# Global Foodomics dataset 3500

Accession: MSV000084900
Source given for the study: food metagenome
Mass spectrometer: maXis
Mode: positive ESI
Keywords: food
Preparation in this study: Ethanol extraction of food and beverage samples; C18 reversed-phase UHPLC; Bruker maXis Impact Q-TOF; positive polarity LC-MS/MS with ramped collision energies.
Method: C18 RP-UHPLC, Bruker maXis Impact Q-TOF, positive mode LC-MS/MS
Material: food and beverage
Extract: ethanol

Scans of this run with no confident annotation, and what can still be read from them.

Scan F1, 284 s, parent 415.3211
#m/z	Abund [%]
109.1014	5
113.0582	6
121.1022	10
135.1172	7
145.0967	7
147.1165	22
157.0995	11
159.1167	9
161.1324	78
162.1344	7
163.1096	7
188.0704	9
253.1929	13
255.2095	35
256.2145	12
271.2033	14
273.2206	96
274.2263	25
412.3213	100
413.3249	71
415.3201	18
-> Tentative composition C27H43O3+.

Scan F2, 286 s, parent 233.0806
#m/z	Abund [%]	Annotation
115.0552	30	C9H7+
116.0599	8
117.0707	67	C9H9+
118.0734	6
131.0484	12	C9H7O+
132.0566	15	C9H8O+•
144.0559	17
145.0644	69	C10H9O+ loss of C3H4O3
159.0434	7	C10H7O2+ loss of C3H6O2
160.0520	100	C10H8O2+•
161.0564	20
172.0522	14	C11H8O2+•
173.0590	8	C11H9O2+ loss of C2H4O2
174.0657	6
175.0744	47
176.0836	5
187.0733	23
203.0722	30
-> The ion is C13H13O4+. This scan alone may not settle the call.
Ranked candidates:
  Samin, OC1OCC2C(c3ccc4c(c3)OCO4)OCC12 as [M+H-H2O]+, p=0.07
  O=C1CC(C=Cc2ccc3c(c2)OCO3)CO1 as [M+H]+ (in silico), p=0.04
  5-(1,3-benzodioxol-5-yl)-3-methylpenta-2,4-dienoic acid, CC(C=Cc1ccc2c(c1)OCO2)=CC(=O)O as [M+H]+, p=0.04
  other, p=0.85

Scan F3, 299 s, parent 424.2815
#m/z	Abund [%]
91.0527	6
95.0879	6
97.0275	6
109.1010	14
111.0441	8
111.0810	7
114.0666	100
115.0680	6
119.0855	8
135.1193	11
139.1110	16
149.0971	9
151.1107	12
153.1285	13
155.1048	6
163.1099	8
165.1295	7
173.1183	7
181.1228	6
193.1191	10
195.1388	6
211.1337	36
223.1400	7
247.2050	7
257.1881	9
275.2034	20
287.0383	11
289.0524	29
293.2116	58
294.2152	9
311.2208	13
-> Fragments with one fitting formula: 119.0855 C9H11+, 114.0666 C4H8N3O+, 111.0810 C7H11O+, 111.0441 C6H7O2+, 109.1010 C8H13+. No confident formula. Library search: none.

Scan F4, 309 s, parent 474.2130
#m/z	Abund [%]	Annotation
137.0573	5
164.0710	21	C9H10NO2+
165.0741	2
264.1241	6	C14H18NO4+
265.1319	3
278.1386	100	C15H20NO4+
279.1387	17	C19H19O2+
280.1476	2
338.1523	2
359.1640	3
400.1740	10
401.1771	3
-> Tentative composition C25H32NO8+.

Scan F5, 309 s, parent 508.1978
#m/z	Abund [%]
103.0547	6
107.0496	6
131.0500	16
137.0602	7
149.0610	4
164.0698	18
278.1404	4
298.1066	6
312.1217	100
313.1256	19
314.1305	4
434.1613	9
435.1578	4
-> Fragments with one fitting formula: 137.0602 C8H9O2+, 107.0496 C7H7O+, 103.0547 C8H7+. No confident formula. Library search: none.

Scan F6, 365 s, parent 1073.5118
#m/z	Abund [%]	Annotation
115.0356	1
127.0409	2
133.0509	2
145.0473	7	C4H10NaO4+
163.0598	11	C6H11O5+
241.0696	1
259.0781	2
260.0918	1
272.2086	1
289.2179	1
290.2152	2
295.1034	5	C11H19O9+
296.1036	1	C18H16O4+•
325.1127	5	C12H21O10+
326.1201	2
415.3196	9	C25H44NaO3+
416.3252	9
417.3249	2
433.3329	12	C27H45O4+
434.3358	12
435.3369	3
545.2474	5
545.7491	3
596.3767	2
597.3883	2
1070.4952	3
1071.0128	2
1071.5100	1
1072.0109	1
1073.5137	100
-> Tentatively Gitonin, CC1CCC2(OC1)OC1CC3C4CCC5CC(OC6OC(CO)C(OC7OC(CO)C(O)C(OC8OCC(O)C(O)C8O)C7OC7OC(CO)C(O)C(O)C7O)C(O)C6O)C(O)CC5(C)C4CCC3(C)C1C2C or a related isomer (C50H82O23, [M+Na]+). Class: Steroids and steroid derivatives. This ion alone may not settle the call.

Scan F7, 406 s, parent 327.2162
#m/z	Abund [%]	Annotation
79.0559	19
81.0337	31	C5H5O+
81.0708	26	C6H9+
83.0481	11
91.0560	18
93.0705	17	C7H9+
95.0484	15	C6H7O+
97.0631	10
107.0488	58	C7H7O+
107.0842	18
109.0644	10	C7H9O+
111.0440	40	C6H7O2+
111.0779	9
117.0701	23	C9H9+
119.0859	20	C9H11+
121.0650	8	C8H9O+
121.1003	59	C9H13+
123.0829	8
129.0700	18	C10H9+
131.0508	14
131.0847	28
133.1015	8	C10H13+
135.1172	70	C10H15+
145.0624	17
145.1013	100	C11H13+
146.1058	13
147.0826	11
149.0953	20	C10H13O+
153.1269	43	C10H17O+
155.0867	42	C12H11+
163.1124	93	C11H15O+
164.1157	12
173.0972	88	C12H13O+
181.1225	41	C11H17O2+
191.1063	40
209.1164	31
-> Tentative composition C18H31O5+.

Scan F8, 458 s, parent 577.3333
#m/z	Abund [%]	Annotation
109.1009	5	C8H13+
195.0987	9	C9H16NaO3+
383.2448	7
405.2271	48	C23H33O6+
406.2320	4
577.3354	100	precursor
-> Tentative composition C30H50NaO9+.
